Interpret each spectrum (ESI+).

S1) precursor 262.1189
146.0602 : 100 C9H8NO+ loss of C4H8N2O2; 100.0394 : 27 C4H6NO2+ loss of C9H10N2O; 117.0659 : 12 C4H9N2O2+ loss of C9H7NO; 89.0711 : 10 C3H9N2O+ loss of C10H7NO2; 134.0602 : 5 C8H8NO+ loss of C5H8N2O2; 118.0652 : 5 C8H8N+ loss of C5H8N2O3
-> Likely formula C13H15N3O3 ([M+H]+, ion C13H16N3O3+). RT 3.8 min.

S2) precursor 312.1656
89.0598 : 100 C4H9O2+; 87.0442 : 97 C4H7O2+; 133.0860 : 83 C6H13O3+ loss of C6H13NO5; 103.0391 : 74 C4H7O3+; 277.1656 : 59; 127.0755 : 37 C7H11O2+ loss of C5H15NO6; 219.1229 : 35 C10H19O5+ loss of C2H7NO3; 113.0598 : 28 C6H9O2+ loss of C6H17NO6; 117.0547 : 24 C5H9O3+ loss of C7H17NO5; 177.1123 : 20 C8H17O4+ loss of C4H9NO4; 191.1279 : 10 C9H19O4+ loss of C3H7NO4; 103.0754 : 9 C5H11O2+; 131.0704 : 9 C6H11O3+ loss of C6H15NO5; 175.0970 : 7 C8H15O4+ loss of C4H11NO4; 295.1546 : 6; 173.1177 : 6 C9H17O3+ loss of C3H9NO5; 295.1194 : 5; 85.0650 : 5 C5H9O+
-> Ion formula probably C12H26NO8+. RT 3.9 min.
Structure candidates for C12H22O8 [M+NH4]+, most likely first: O=C(O)CCOCCOCCOCCOCCC(=O)O 0.10 | none of these 0.90

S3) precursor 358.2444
103.0755 : 100 C5H11O2+; 89.0599 : 77 C4H9O2+; 133.0861 : 52 C6H13O3+; 341.2176 : 39 C15H33O8+ loss of NH3; 358.2399 : 38 precursor; 147.1017 : 37 C7H15O3+; 148.1122 : 15; 177.1124 : 14 C8H17O4+ loss of C7H19NO4; 323.1497 : 11; 305.1390 : 9; 323.1131 : 7; 341.1629 : 5
-> [M+NH4]+ of C15H32O8; a weak lead is COCCOCCOCCOCCOCCOCCOCCO or something close to it. Likely class: Organooxygen compounds. RT 3.9 min.
Structure candidates for C15H32O8 [M+NH4]+, most likely first: COCCOCCOCCOCCOCCOCCOCCO 0.40 | none of these 0.60

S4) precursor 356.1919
113.0598 : 100 C6H9O2+; 321.1339 : 52; 339.1451 : 49; 89.0599 : 46 C4H9O2+; 303.1227 : 26; 275.1281 : 23; 133.0861 : 19 C6H13O3+; 103.0391 : 19 C4H7O3+; 303.1591 : 18; 177.1126 : 18 C8H17O4+ loss of C6H13NO5; 321.1698 : 17; 87.0442 : 16 C4H7O2+; 311.2067 : 16; 99.0441 : 15 C5H7O2+; 339.1044 : 13; 117.0548 : 11 C5H9O3+; 131.0705 : 11 C6H11O3+; 257.1175 : 11
-> Ion formula probably C14H30NO9+. The call may need more than this one scan. RT 3.9 min.

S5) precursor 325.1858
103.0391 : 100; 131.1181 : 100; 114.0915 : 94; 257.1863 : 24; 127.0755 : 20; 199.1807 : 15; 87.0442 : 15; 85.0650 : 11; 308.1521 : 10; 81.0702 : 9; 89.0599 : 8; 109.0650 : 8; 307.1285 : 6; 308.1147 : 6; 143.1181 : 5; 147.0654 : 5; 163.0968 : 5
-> Ion formula probably C14H29O8+. A better scan would help confirm this. RT 3.9 min.

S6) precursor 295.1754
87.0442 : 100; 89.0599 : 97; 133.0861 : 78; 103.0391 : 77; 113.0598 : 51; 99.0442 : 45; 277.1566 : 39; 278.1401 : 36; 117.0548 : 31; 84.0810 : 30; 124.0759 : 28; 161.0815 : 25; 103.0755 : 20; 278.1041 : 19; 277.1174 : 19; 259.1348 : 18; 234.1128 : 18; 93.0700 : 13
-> Small ions: 133.0861 C6H13O3+, 124.0759 C7H10NO+, 117.0548 C5H9O3+, 103.0755 C5H11O2+, 103.0391 C4H7O3+, 93.0700 C7H9+, 89.0599 C4H9O2+, 87.0442 C4H7O2+, 84.0810 C5H10N+. No confident formula. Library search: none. RT 3.9 min.

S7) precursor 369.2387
114.0915 : 100 C6H12NO+; 131.1181 : 90 C6H15N2O+; 325.2490 : 49 C18H33N2O3+ loss of CO2; 257.1862 : 22 C13H25N2O3+ loss of C6H8O2; 369.2381 : 16 precursor; 199.1806 : 15 C11H23N2O+ loss of C8H10O4; 127.0755 : 15 C7H11O2+; 85.0650 : 11 C5H9O+; 81.0701 : 10 C6H9+; 109.0650 : 7 C7H9O+; 113.0599 : 7 C6H9O2+; 352.1468 : 6; 334.1335 : 5; 143.1180 : 4 C7H15N2O+; 85.0286 : 4 C4H5O2+; 203.0379 : 4
-> Ion formula probably C19H33N2O5+. RT 3.9 min.

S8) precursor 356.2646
311.2068 : 100 C14H31O7+ loss of C2H7N; 99.0806 : 69 C6H11O+; 89.0599 : 63 C4H9O2+; 133.0861 : 49 C6H13O3+; 143.1068 : 31 C8H15O2+; 187.1331 : 27 C10H19O3+ loss of C6H19NO4; 87.0442 : 22 C4H7O2+; 81.0701 : 21 C6H9+; 321.1346 : 18; 339.1458 : 17; 293.1964 : 14 C14H29O6+ loss of C2H9NO; 151.0967 : 14 C6H15O4+; 107.0704 : 11 C4H11O3+; 303.1237 : 9; 275.1288 : 8; 303.1600 : 6; 321.1707 : 6; 249.1700 : 5
-> Likely formula C16H34O7 ([M+NH4]+, ion C16H38NO7+). Likely class: Organooxygen compounds. RT 4.0 min.

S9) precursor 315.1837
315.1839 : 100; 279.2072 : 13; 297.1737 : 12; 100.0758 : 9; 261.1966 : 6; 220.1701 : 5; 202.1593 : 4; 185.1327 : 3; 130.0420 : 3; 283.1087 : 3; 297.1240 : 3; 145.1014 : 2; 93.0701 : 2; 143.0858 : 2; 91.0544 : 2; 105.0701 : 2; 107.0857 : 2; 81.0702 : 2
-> Mass differences fit H2O to 297.1737, HCl to 279.2072. Small ions: 145.1014 C11H13+, 143.0858 C11H11+, 107.0857 C8H11+, 105.0701 C8H9+, 100.0758 C5H10NO+, 93.0701 C7H9+, 91.0544 C7H7+, 81.0702 C6H9+. Ranked ion formulas (unconfirmed): C16H28ClN2O2+ (score 0.17, explains 88%). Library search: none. RT 4.0 min.

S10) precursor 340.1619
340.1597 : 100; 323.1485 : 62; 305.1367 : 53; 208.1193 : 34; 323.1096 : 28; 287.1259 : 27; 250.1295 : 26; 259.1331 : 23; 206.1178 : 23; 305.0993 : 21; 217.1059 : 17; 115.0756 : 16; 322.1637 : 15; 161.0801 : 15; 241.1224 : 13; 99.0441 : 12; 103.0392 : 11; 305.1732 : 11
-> Mass differences fit C5H8O4 to 208.1193. Small ions: 115.0756 C6H11O2+, 103.0392 C4H7O3+, 99.0441 C5H7O2+. No confident formula. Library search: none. RT 4.0 min.

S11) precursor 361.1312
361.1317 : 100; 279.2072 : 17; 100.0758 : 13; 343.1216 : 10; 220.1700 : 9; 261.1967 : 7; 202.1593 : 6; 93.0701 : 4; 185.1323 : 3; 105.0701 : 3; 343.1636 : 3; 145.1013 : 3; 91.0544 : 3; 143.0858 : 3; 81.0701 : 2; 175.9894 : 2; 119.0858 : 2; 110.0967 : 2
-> Mass differences fit H2O to 343.1216. Small ions: 145.1013 C11H13+, 143.0858 C11H11+, 119.0858 C9H11+, 110.0967 C7H12N+, 105.0701 C8H9+, 100.0758 C5H10NO+, 93.0701 C7H9+, 91.0544 C7H7+, 81.0701 C6H9+. No confident formula. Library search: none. RT 4.0 min.

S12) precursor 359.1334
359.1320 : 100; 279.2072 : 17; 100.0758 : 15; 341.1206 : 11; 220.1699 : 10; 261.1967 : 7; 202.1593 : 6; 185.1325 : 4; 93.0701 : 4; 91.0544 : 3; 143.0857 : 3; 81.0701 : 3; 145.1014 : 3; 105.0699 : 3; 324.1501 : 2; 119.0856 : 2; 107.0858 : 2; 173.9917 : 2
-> Small ions: 145.1014 C11H13+, 143.0857 C11H11+, 119.0856 C9H11+, 107.0858 C8H11+, 105.0699 C8H9+, 100.0758 C5H10NO+, 93.0701 C7H9+, 91.0544 C7H7+, 81.0701 C6H9+. No confident formula. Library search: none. RT 4.0 min.

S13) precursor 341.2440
147.1130 : 100 C6H15N2O2+ loss of C12H18O2; 273.1812 : 63 C13H25N2O4+ loss of C5H8; 114.0915 : 41 C6H12NO+; 341.2439 : 34 precursor; 215.1758 : 27 C11H23N2O2+ loss of C7H10O2; 130.0864 : 19 C6H12NO2+; 127.0755 : 18 C7H11O2+; 88.0758 : 14 C4H10NO+; 85.0650 : 11 C5H9O+; 112.0758 : 11 C6H10NO+; 109.0649 : 8 C7H9O+; 81.0701 : 8 C6H9+; 84.0810 : 7 C5H10N+; 324.1478 : 6; 197.1651 : 5 C11H21N2O+ loss of C7H12O3; 255.1707 : 5 C13H23N2O3+ loss of C5H10O; 87.0919 : 4 C4H11N2+; 306.1383 : 4
-> Likely formula C18H32N2O4 ([M+H]+, ion C18H33N2O4+). RT 4.0 min.

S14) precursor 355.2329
89.0599 : 100 C4H9O2+; 133.0861 : 65 C6H13O3+; 338.1643 : 39; 99.0805 : 30 C6H11O+; 320.1546 : 26; 338.1270 : 25; 320.1177 : 18; 319.1549 : 17; 301.1441 : 16; 302.1442 : 15; 81.0701 : 14 C6H9+; 337.1285 : 14; 87.0442 : 12 C4H7O2+; 150.0551 : 11; 239.1492 : 11 C10H23O6+ loss of C6H12O2; 292.1225 : 11; 107.0856 : 10 C8H11+; 109.0652 : 10 C7H9O+
-> Likely formula C16H34O8 ([M+H]+, ion C16H35O8+). Likely class: Organooxygen compounds. A better scan would help confirm this. RT 4.1 min.
Structure candidates for C16H34O8 [M+H]+, most likely first: CCC(CO)(COCCOCCO)COCCOCCOCCO (in silico) 0.13 | none of these 0.87

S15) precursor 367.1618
322.1401 : 100 C15H20N3O5+ loss of CH3NO; 367.1618 : 62 precursor; 188.0820 : 23 C10H10N3O+ loss of C6H13NO5; 278.1503 : 8 C14H20N3O3+ loss of C2H3NO3; 162.1028 : 7 C9H12N3+; 350.1660 : 4
-> Ion formula probably C16H23N4O6+. RT 4.1 min.

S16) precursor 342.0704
117.0548 : 100 C5H9O3+; 133.0861 : 51; 158.0729 : 37 C11H10O+•; 282.9969 : 31 C12H12BrO3+ loss of C3H9N; 89.0599 : 30; 159.0807 : 30 C11H11O+ loss of C4H10BrNO2; 103.0391 : 28 C4H7O3+; 204.0786 : 14 C12H12O3+•; 325.1286 : 14; 307.1189 : 13; 161.0813 : 12; 131.0705 : 12 C6H11O3+; 342.0713 : 10 precursor; 198.9754 : 9 C8H8BrO+ loss of C7H13NO2; 307.1550 : 9; 191.1280 : 9; 289.1441 : 8; 160.0885 : 7
-> Ion formula probably C15H21BrNO3+. RT 4.1 min.

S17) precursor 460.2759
89.0599 : 100 C4H9O2+; 133.0861 : 74 C6H13O3+; 103.0391 : 55 C4H7O3+; 117.0548 : 52 C5H9O3+; 177.1125 : 25 C8H17O4+; 87.0443 : 21 C4H7O2+; 460.2782 : 15 precursor; 443.2490 : 13 C19H39O11+ loss of NH3; 131.0705 : 7 C6H11O3+; 147.0660 : 6 C6H11O4+; 221.1385 : 6 C10H21O5+; 175.0971 : 5 C8H15O4+; 442.2684 : 5
-> [M+NH4]+ of C19H38O11, probably COC(=O)COCCOCCOCCOCCOCCOCCOCCOCCO. Likely class: Carboxylic acids and derivatives. RT 4.2 min.
Structure candidates for C19H38O11 [M+NH4]+, most likely first: COC(=O)COCCOCCOCCOCCOCCOCCOCCOCCO 0.70 | O=C(O)CCOCCOCCOCCOCCOCCOCCOCCOCCO 0.05 | none of these 0.25

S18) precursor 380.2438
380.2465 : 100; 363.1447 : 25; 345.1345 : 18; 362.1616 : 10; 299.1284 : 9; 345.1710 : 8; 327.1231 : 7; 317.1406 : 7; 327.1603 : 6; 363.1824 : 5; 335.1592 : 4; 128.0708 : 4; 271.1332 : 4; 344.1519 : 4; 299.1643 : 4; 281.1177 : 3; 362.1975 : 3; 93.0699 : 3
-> Small ions: 128.0708 C6H10NO2+, 93.0699 C7H9+. No confident formula. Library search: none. RT 4.2 min.

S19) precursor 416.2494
117.0548 : 100 C5H9O3+; 89.0599 : 51 C4H9O2+; 133.0861 : 35 C6H13O3+; 416.2469 : 10 precursor; 161.0811 : 10 C7H13O4+; 177.1124 : 9 C8H17O4+; 399.2273 : 6; 87.0442 : 6 C4H7O2+; 399.2665 : 4
-> [M+NH4]+ of C17H34O10; a weak lead is COC(=O)COCCOCCOCCOCCOCCOCCOCCO or something close to it. Likely class: Carboxylic acids and derivatives. RT 4.2 min.
Structure candidates for C17H34O10 [M+NH4]+, most likely first: COC(=O)COCCOCCOCCOCCOCCOCCOCCO 0.38 | none of these 0.62

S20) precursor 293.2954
222.2219 : 100 C15H28N+ loss of C4H9N; 293.2953 : 90 precursor; 154.1592 : 43 C10H20N+ loss of C9H17N; 138.1279 : 33 C9H16N+ loss of C10H21N; 84.0810 : 33 C5H10N+; 276.1233 : 25; 225.2328 : 19 C14H29N2+ loss of C5H8; 155.1544 : 18 C9H19N2+ loss of C10H18; 152.1436 : 17 C10H18N+ loss of C9H19N; 223.2172 : 17 C14H27N2+ loss of C5H10; 140.1435 : 16 C9H18N+ loss of C10H19N; 275.1378 : 14; 248.1281 : 12; 247.1455 : 12; 86.0966 : 10 C5H12N+; 124.0758 : 10; 138.0915 : 7; 208.2066 : 5 C14H26N+ loss of C5H11N
-> Ion formula probably C19H37N2+. RT 4.3 min.

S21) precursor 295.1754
103.0391 : 100 C4H7O3+ loss of C9H20O4; 117.0548 : 18 C5H9O3+ loss of C8H18O4; 89.0599 : 12 C4H9O2+; 278.1378 : 10; 250.1446 : 7; 277.1502 : 6; 87.0806 : 5 C5H11O+; 259.1323 : 4
-> Likely formula C13H26O7 ([M+H]+, ion C13H27O7+). RT 4.4 min.

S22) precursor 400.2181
103.0391 : 100 C4H7O3+; 89.0599 : 19 C4H9O2+; 87.0442 : 19 C4H7O2+; 133.0861 : 14 C6H13O3+; 117.0548 : 14 C5H9O3+; 147.0653 : 12 C6H11O4+; 365.1611 : 6; 347.1499 : 6; 113.0598 : 5 C6H9O2+; 131.0705 : 5 C6H11O3+
-> Ion formula probably C16H34NO10+. RT 4.4 min.

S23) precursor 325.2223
133.0861 : 100 C6H13O3+ loss of C9H20O4; 89.0599 : 88 C4H9O2+; 308.1512 : 26; 325.2200 : 14 precursor; 290.1412 : 10; 75.0444 : 10 C3H7O2+; 289.1448 : 9; 308.1155 : 9; 191.1278 : 9 C9H19O4+ loss of C6H14O3; 262.1446 : 8; 280.1549 : 7; 306.9721 : 7; 307.1587 : 7; 115.0754 : 7 C6H11O2+; 109.0649 : 7 C7H9O+; 124.0759 : 6; 229.1216 : 6; 97.0650 : 6 C6H9O+
-> Likely formula C15H32O7 ([M+H]+, ion C15H33O7+). A better scan would help confirm this. RT 4.4 min.

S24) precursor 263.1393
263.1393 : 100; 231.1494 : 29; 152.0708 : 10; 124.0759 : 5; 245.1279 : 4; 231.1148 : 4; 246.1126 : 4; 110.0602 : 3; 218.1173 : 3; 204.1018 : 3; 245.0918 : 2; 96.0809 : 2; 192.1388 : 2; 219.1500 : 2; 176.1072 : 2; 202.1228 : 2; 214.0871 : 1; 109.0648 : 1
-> Composition C14H19N2O3+; not identified further. RT 4.4 min.

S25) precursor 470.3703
453.3437 : 100 C24H45N4O4+ loss of NH3; 435.3333 : 26 C24H43N4O3+ loss of H2O + NH3; 209.1649 : 24 C12H21N2O+; 210.1489 : 21 C12H20NO2+; 100.1121 : 18 C6H14N+; 226.1914 : 9 C12H24N3O+; 336.2283 : 8; 182.1540 : 5 C11H20NO+; 326.2803 : 4 C18H36N3O2+ loss of C6H12N2O2
-> Tentatively O=C1CCCCC(=O)NCCCCCCNC(=O)CCCCC(=O)NCCCCCCN1 (C24H44N4O4, [M+NH4]+). Likely class: Lactams. RT 4.5 min.
Structure candidates for C24H44N4O4 [M+NH4]+, most likely first: O=C1CCCCC(=O)NCCCCCCNC(=O)CCCCC(=O)NCCCCCCN1 0.68 | none of these 0.32

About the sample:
Source given for the study: Ocean Environmental Samples
Mass spectrometer: Q Exactive
Method: Q Exactive
Study: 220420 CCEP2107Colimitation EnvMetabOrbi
Keywords: Ocean
MassIVE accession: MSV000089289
